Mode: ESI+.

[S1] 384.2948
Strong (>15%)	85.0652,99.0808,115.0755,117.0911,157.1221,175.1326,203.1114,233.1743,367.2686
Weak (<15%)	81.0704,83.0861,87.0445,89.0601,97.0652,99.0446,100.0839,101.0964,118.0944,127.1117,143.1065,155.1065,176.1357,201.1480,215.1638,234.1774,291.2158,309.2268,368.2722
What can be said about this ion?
Ion formula probably C18H42NO7+. RT 3.3 min.
Fragment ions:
367.2686 = C18H39O7+ (NH3 lost)
291.2158 = C15H31O5+ (C3H11NO2 lost)
175.1326 = C9H19O3+
157.1221 = C9H17O2+
155.1065 = C9H15O2+
143.1065 = C8H15O2+
117.0911 = C6H13O2+
115.0755 = C6H11O2+
99.0808 = C6H11O+
97.0652 = C6H9O+
87.0445 = C4H7O2+
85.0652 = C5H9O+
83.0861 = C6H11+
81.0704 = C6H9+

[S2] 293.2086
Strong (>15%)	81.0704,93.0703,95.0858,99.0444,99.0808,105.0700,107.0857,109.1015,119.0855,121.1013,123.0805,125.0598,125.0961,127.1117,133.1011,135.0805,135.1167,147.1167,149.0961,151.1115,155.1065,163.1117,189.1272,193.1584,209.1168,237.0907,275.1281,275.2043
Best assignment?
Composition C18H29O3+; not identified further. RT 3.4 min.
Fragment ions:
209.1168 = C12H17O3+ (C6H12 lost)
193.1584 = C13H21O+ (C5H8O2 lost)
189.1272 = C13H17O+ (C5H12O2 lost)
163.1117 = C11H15O+ (C7H14O2 lost)
155.1065 = C9H15O2+ (C9H14O lost)
151.1115 = C10H15O+ (C8H14O2 lost)
149.0961 = C10H13O+ (C8H16O2 lost)
147.1167 = C11H15+ (C7H14O3 lost)
135.1167 = C10H15+ (C8H14O3 lost)
135.0805 = C9H11O+ (C9H18O2 lost)
127.1117 = C8H15O+ (C10H14O2 lost)
125.0961 = C8H13O+ (C10H16O2 lost)
125.0598 = C7H9O2+ (C11H20O lost)
123.0805 = C8H11O+ (C10H18O2 lost)
121.1013 = C9H13+ (C9H16O3 lost)
119.0855 = C9H11+ (C9H18O3 lost)
109.1015 = C8H13+ (C10H16O3 lost)
107.0857 = C8H11+ (C10H18O3 lost)
105.0700 = C8H9+ (C10H20O3 lost)
99.0808 = C6H11O+ (C12H18O2 lost)
99.0444 = C5H7O2+ (C13H22O lost)
95.0858 = C7H11+ (C11H18O3 lost)
93.0703 = C7H9+
81.0704 = C6H9+

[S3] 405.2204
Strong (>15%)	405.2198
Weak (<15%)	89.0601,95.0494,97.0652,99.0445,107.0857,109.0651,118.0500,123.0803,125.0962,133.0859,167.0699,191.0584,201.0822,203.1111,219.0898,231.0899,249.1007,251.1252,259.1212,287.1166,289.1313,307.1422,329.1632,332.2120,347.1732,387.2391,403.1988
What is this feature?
The ion at 203.1111 would be the monomer if this is a proton-bound dimer. Low-mass fragments fit 125.0962 C8H13O+, 118.0500 C4H8NO3+, 109.0651 C7H9O+, 107.0857 C8H11+, 99.0445 C5H7O2+, 97.0652 C6H9O+, 95.0494 C6H7O+, 89.0601 C4H9O2+. Often a marker: 89.0601 (polyethylene glycol unit); isomers are possible. RT 3.4 min.

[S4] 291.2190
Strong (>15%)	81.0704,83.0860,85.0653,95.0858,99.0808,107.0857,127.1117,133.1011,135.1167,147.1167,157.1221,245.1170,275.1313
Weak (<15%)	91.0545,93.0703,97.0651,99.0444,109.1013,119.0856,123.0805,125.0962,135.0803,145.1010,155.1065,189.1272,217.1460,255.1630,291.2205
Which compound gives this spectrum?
Low-mass fragments fit 99.0808 C6H11O+, 91.0545 C7H7+, 85.0653 C5H9O+, 83.0860 C6H11+, 81.0704 C6H9+. RT 3.4 min.

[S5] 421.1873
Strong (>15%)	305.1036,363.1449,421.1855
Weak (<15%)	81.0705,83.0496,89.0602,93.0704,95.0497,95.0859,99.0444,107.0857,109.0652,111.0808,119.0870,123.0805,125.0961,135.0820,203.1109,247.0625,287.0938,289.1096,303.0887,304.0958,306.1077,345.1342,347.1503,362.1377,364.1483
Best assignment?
Low-mass fragments fit 111.0808 C7H11O+, 109.0652 C7H9O+, 107.0857 C8H11+, 99.0444 C5H7O2+, 95.0859 C7H11+, 95.0497 C6H7O+, 93.0704 C7H9+, 89.0602 C4H9O2+, 83.0496 C5H7O+, 81.0705 C6H9+. Often a marker: 89.0602 (polyethylene glycol unit); isomers are possible. RT 3.4 min.

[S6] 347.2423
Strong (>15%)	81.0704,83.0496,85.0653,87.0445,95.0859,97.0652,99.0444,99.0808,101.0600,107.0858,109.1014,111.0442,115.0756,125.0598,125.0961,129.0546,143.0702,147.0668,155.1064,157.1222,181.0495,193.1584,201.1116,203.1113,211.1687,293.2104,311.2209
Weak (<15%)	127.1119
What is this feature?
Ion C18H35O6+, likely [M+H]+ of C18H34O6; structure open. RT 3.4 min.
Structure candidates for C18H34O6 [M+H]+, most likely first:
Sorbitan monolaurate, CCCCCCCCCCCC(=O)OCC(O)C1OCC(O)C1O (0.32)
Phloionic acid, O=C(O)CCCCCCCC(O)C(O)CCCCCCCC(=O)O (0.04)
6-(6,12-dihydroxydodecanoyloxy)hexanoic acid, O=C(O)CCCCCOC(=O)CCCCC(O)CCCCCCO (0.04)
something else (0.60)
Fragment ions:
311.2209 = C18H31O4+ (2 H2O lost)
293.2104 = C18H29O3+ (3 H2O lost)
211.1687 = C13H23O2+ (C5H12O4 lost)
201.1116 = C10H17O4+ (C8H18O2 lost)
157.1222 = C9H17O2+ (C9H18O4 lost)
155.1064 = C9H15O2+ (C9H20O4 lost)
143.0702 = C7H11O3+
129.0546 = C6H9O3+
127.1119 = C8H15O+
125.0961 = C8H13O+
125.0598 = C7H9O2+
115.0756 = C6H11O2+
111.0442 = C6H7O2+
109.1014 = C8H13+
107.0858 = C8H11+
101.0600 = C5H9O2+
99.0808 = C6H11O+
99.0444 = C5H7O2+
97.0652 = C6H9O+
95.0859 = C7H11+
87.0445 = C4H7O2+
85.0653 = C5H9O+
83.0496 = C5H7O+
81.0704 = C6H9+

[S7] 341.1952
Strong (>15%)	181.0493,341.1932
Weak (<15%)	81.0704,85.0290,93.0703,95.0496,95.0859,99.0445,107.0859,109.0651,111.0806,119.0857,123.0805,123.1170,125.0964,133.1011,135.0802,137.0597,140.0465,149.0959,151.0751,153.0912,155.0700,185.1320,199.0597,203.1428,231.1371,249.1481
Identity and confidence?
Ion formula probably C18H29O6+. This scan alone may not settle the call. RT 3.4 min.
Fragment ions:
341.1932 = C18H29O6+ (precursor)
249.1481 = C15H21O3+ (C3H8O3 lost)
203.1428 = C14H19O+ (C4H10O5 lost)
199.0597 = C9H11O5+ (C9H18O lost)
185.1320 = C14H17+ (C4H12O6 lost)
181.0493 = C9H9O4+ (C9H20O2 lost)
155.0700 = C8H11O3+ (C10H18O3 lost)
137.0597 = C8H9O2+
135.0802 = C9H11O+
123.1170 = C9H15+
123.0805 = C8H11O+
119.0857 = C9H11+
111.0806 = C7H11O+
109.0651 = C7H9O+
107.0859 = C8H11+
99.0445 = C5H7O2+
95.0859 = C7H11+
95.0496 = C6H7O+
93.0703 = C7H9+
81.0704 = C6H9+

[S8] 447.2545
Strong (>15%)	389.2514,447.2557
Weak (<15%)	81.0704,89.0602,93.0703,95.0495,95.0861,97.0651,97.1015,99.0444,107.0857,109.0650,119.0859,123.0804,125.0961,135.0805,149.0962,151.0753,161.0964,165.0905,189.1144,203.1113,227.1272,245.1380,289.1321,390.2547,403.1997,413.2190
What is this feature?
Low-mass fragments fit 119.0859 C9H11+, 109.0650 C7H9O+, 107.0857 C8H11+, 99.0444 C5H7O2+, 97.1015 C7H13+, 97.0651 C6H9O+, 95.0861 C7H11+, 95.0495 C6H7O+, 93.0703 C7H9+, 89.0602 C4H9O2+, 81.0704 C6H9+. Often a marker: 89.0602 (polyethylene glycol unit); isomers are possible. RT 3.4 min.

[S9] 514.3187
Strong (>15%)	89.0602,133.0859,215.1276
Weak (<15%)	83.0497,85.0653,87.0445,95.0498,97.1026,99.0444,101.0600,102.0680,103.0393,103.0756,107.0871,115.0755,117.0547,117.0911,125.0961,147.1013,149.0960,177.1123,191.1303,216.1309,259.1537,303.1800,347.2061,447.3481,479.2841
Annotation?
Ion C23H48NO11+, likely [M+NH4]+ of C23H44O11; structure open. RT 3.4 min.
Fragment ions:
479.2841 = C23H43O10+ (H2O + NH3 lost)
259.1537 = C13H23O5+
215.1276 = C11H19O4+
177.1123 = C8H17O4+
149.0960 = C10H13O+
147.1013 = C7H15O3+
125.0961 = C8H13O+
117.0911 = C6H13O2+
117.0547 = C5H9O3+
115.0755 = C6H11O2+
103.0756 = C5H11O2+
103.0393 = C4H7O3+
101.0600 = C5H9O2+
99.0444 = C5H7O2+
95.0498 = C6H7O+
89.0602 = C4H9O2+
87.0445 = C4H7O2+
85.0653 = C5H9O+
83.0497 = C5H7O+

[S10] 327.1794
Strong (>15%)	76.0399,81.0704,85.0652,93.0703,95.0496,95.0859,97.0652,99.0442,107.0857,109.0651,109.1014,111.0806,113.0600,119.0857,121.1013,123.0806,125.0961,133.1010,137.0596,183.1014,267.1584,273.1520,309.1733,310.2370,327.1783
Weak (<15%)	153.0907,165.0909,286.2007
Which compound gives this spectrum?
Ion formula probably C17H27O6+. RT 3.5 min.
Fragment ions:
327.1783 = C17H27O6+ (precursor)
267.1584 = C15H23O4+ (C2H4O2 lost)
183.1014 = C10H15O3+ (C7H12O3 lost)
165.0909 = C10H13O2+ (C7H14O4 lost)
153.0907 = C9H13O2+ (C8H14O4 lost)
137.0596 = C8H9O2+ (C9H18O4 lost)
125.0961 = C8H13O+
123.0806 = C8H11O+
121.1013 = C9H13+
119.0857 = C9H11+
113.0600 = C6H9O2+
111.0806 = C7H11O+
109.1014 = C8H13+
109.0651 = C7H9O+
107.0857 = C8H11+
99.0442 = C5H7O2+
97.0652 = C6H9O+
95.0859 = C7H11+
95.0496 = C6H7O+
93.0703 = C7H9+
85.0652 = C5H9O+
81.0704 = C6H9+

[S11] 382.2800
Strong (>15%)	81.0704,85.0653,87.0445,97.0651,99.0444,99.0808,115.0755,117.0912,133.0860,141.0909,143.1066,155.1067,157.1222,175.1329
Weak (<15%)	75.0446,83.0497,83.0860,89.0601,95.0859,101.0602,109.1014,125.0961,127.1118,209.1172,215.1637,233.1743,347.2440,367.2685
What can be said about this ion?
Ion C18H40NO7+, likely [M+NH4]+ of C18H36O7; structure open. RT 3.5 min.
Fragment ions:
347.2440 = C18H35O6+ (H2O + NH3 lost)
233.1743 = C12H25O4+ (C6H15NO3 lost)
209.1172 = C12H17O3+ (C6H23NO4 lost)
175.1329 = C9H19O3+
157.1222 = C9H17O2+
155.1067 = C9H15O2+
143.1066 = C8H15O2+
141.0909 = C8H13O2+
127.1118 = C8H15O+
125.0961 = C8H13O+
117.0912 = C6H13O2+
115.0755 = C6H11O2+
109.1014 = C8H13+
101.0602 = C5H9O2+
99.0808 = C6H11O+
99.0444 = C5H7O2+
97.0651 = C6H9O+
95.0859 = C7H11+
89.0601 = C4H9O2+
87.0445 = C4H7O2+
85.0653 = C5H9O+
83.0860 = C6H11+
83.0497 = C5H7O+
81.0704 = C6H9+
75.0446 = C3H7O2+

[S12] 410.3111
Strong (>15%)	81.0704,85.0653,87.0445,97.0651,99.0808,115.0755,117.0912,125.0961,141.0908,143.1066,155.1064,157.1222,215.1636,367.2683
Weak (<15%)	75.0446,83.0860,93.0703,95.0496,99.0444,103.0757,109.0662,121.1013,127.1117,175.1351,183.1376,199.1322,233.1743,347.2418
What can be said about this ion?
Candidate ion formulas, none certain: C20H44NO7+ (score 0.71, explains 100%). Top candidate: [M+NH4]+ of C20H40O7. Assuming C20H44NO7+: peaks explained: 367.2683 C18H39O7+, 347.2418 C18H35O6+, 233.1743 C12H25O4+, 215.1636 C12H23O3+, 199.1322 C11H19O3+, 183.1376 C11H19O2+, 157.1222 C9H17O2+, 155.1064 C9H15O2+, 143.1066 C8H15O2+, 141.0908 C8H13O2+, 127.1117 C8H15O+, 125.0961 C8H13O+, 121.1013 C9H13+, 117.0912 C6H13O2+, 115.0755 C6H11O2+, 103.0757 C5H11O2+, 99.0808 C6H11O+, 99.0444 C5H7O2+, 97.0651 C6H9O+, 95.0496 C6H7O+, 93.0703 C7H9+, 87.0445 C4H7O2+, 85.0653 C5H9O+, 83.0860 C6H11+, 81.0704 C6H9+, 75.0446 C3H7O2+. RT 3.5 min.

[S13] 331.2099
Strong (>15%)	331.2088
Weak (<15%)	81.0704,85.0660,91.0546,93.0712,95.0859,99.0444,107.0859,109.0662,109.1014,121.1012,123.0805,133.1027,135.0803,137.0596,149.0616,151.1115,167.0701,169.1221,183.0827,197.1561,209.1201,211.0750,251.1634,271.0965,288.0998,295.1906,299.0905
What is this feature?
Ion formula probably C13H27N6O4+. The call may need more than this one scan. RT 3.5 min.
Fragment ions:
331.2088 = C13H27N6O4+ (precursor)
167.0701 = C9H11O3+ (C4H16N6O lost)
137.0596 = C8H9O2+ (C5H18N6O2 lost)
135.0803 = C9H11O+ (C4H16N6O3 lost)
123.0805 = C8H11O+
121.1012 = C9H13+
109.1014 = C8H13+
107.0859 = C8H11+
99.0444 = C5H7O2+
95.0859 = C7H11+
91.0546 = C7H7+
81.0704 = C6H9+

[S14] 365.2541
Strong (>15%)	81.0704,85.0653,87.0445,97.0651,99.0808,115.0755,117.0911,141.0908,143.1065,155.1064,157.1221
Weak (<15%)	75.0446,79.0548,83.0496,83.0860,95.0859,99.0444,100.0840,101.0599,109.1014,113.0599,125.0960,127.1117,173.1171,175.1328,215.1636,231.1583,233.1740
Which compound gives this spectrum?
Candidate ion formulas, none certain: C18H37O7+ (score 0.59, explains 97%); C19H41O2S2+ (score 0.31, explains 89%); C19H33N4O3+ (score 0.10, explains 97%). Top candidate: [M+H]+ of C18H36O7. Assuming C18H37O7+: fragments: 233.1740 C12H25O4+, 215.1636 C12H23O3+, 175.1328 C9H19O3+, 157.1221 C9H17O2+, 155.1064 C9H15O2+, 143.1065 C8H15O2+, 141.0908 C8H13O2+, 127.1117 C8H15O+, 117.0911 C6H13O2+, 115.0755 C6H11O2+, 113.0599 C6H9O2+, 109.1014 C8H13+, 101.0599 C5H9O2+, 99.0808 C6H11O+, 97.0651 C6H9O+, 95.0859 C7H11+, 87.0445 C4H7O2+, 85.0653 C5H9O+, 83.0860 C6H11+, 81.0704 C6H9+, 75.0446 C3H7O2+. RT 3.5 min.

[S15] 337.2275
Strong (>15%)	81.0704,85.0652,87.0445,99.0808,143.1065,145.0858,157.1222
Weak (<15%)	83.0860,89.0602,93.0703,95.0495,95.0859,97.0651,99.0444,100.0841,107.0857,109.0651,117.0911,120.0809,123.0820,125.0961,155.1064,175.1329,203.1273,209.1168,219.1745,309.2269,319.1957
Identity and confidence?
Low-mass fragments fit 120.0809 C8H10N+, 117.0911 C6H13O2+, 109.0651 C7H9O+, 107.0857 C8H11+, 99.0808 C6H11O+, 99.0444 C5H7O2+, 97.0651 C6H9O+, 95.0859 C7H11+, 95.0495 C6H7O+, 93.0703 C7H9+, 89.0602 C4H9O2+, 87.0445 C4H7O2+, 85.0652 C5H9O+, 83.0860 C6H11+, 81.0704 C6H9+. RT 3.5 min.

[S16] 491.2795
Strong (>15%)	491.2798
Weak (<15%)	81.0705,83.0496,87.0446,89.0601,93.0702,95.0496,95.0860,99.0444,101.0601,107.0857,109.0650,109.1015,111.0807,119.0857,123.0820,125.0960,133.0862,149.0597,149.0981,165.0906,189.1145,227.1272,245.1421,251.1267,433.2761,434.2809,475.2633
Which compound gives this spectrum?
Low-mass fragments fit 119.0857 C9H11+, 111.0807 C7H11O+, 109.1015 C8H13+, 109.0650 C7H9O+, 107.0857 C8H11+, 101.0601 C5H9O2+, 99.0444 C5H7O2+, 95.0860 C7H11+, 95.0496 C6H7O+, 93.0702 C7H9+, 89.0601 C4H9O2+, 87.0446 C4H7O2+, 83.0496 C5H7O+, 81.0705 C6H9+. Often a marker: 89.0601 (polyethylene glycol unit); isomers are possible. RT 3.5 min.

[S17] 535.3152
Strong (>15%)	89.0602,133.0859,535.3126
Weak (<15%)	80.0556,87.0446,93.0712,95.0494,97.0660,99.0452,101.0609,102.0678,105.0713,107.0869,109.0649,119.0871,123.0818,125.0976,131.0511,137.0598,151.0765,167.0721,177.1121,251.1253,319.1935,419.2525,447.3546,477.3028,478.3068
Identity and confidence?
Low-mass fragments fit 109.0649 C7H9O+, 95.0494 C6H7O+, 89.0602 C4H9O2+, 87.0446 C4H7O2+. Often a marker: 89.0602 (polyethylene glycol unit); isomers are possible. RT 3.5 min.

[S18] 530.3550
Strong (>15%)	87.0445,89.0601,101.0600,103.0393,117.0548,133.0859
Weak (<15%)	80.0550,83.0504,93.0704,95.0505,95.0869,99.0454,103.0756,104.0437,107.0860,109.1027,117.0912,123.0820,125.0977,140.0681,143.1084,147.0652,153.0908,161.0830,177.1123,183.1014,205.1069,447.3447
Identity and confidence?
Low-mass fragments fit 117.0548 C5H9O3+, 107.0860 C8H11+, 103.0756 C5H11O2+, 103.0393 C4H7O3+, 101.0600 C5H9O2+, 89.0601 C4H9O2+, 87.0445 C4H7O2+. Often a marker: 89.0601 (polyethylene glycol unit); isomers are possible. RT 3.5 min.

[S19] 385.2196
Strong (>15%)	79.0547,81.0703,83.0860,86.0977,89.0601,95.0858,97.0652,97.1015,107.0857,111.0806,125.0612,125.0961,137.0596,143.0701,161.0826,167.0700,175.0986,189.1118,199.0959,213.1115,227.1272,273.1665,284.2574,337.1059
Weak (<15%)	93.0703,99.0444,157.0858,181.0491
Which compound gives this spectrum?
Low-mass fragments fit 111.0806 C7H11O+, 107.0857 C8H11+, 99.0444 C5H7O2+, 97.1015 C7H13+, 97.0652 C6H9O+, 95.0858 C7H11+, 93.0703 C7H9+, 89.0601 C4H9O2+, 83.0860 C6H11+, 81.0703 C6H9+, 79.0547 C6H7+. Often a marker: 89.0601 (polyethylene glycol unit); isomers are possible. RT 3.6 min.

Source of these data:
Source given for the study: environmental samples
MS platform: Q Exactive
Study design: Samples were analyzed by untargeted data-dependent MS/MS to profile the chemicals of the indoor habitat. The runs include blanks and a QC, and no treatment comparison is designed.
Setting: roommates apartment
Material: surface swab
Extract: 50% ethanol swab
Dataset: MS Human Habitat Group 4
Keywords: Room, floor, furniture, environment
MassIVE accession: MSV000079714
